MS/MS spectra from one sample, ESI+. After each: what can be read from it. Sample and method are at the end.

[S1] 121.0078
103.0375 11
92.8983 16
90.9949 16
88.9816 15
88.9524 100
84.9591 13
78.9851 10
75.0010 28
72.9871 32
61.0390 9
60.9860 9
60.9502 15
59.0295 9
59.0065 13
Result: Reads as inorganic or metal-containing ion. A better scan would help confirm this. Estimated probability 0.78. Eluted at 10.8 min.

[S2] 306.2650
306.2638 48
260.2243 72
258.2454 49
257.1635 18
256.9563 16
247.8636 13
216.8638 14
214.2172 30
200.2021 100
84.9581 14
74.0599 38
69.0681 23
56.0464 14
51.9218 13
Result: Best ion formula, uncertain: C16H36NO4+. Estimated probability 0.64. Eluted at 10.8 min.
Fragment ions: 74.0599: C3H8NO+ | 200.2021: C12H26NO+ | 214.2172: C13H28NO+ | 258.2454: C15H32NO2+ | 260.2243: C14H30NO3+ | 306.2638: C16H36NO4+ (precursor)

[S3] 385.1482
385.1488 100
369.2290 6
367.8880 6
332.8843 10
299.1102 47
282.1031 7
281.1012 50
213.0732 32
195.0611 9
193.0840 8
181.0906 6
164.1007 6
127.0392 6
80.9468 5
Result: Best ion formula, uncertain: C16H26NaO9+. Estimated probability 0.80. Eluted at 10.8 min.
Fragment ions: 127.0392: C6H7O3+ | 195.0611: C8H12NaO4+ | 213.0732: C8H14NaO5+ | 385.1488: C16H26NaO9+ (precursor)

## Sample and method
Acquired on: 6545 Q-TOF LC/MS
Run details: run type: blank
Title: Untargeted metabolomics of mice BALF (treatment of ARDS with EVs) (POS mode 1E4 1E3)
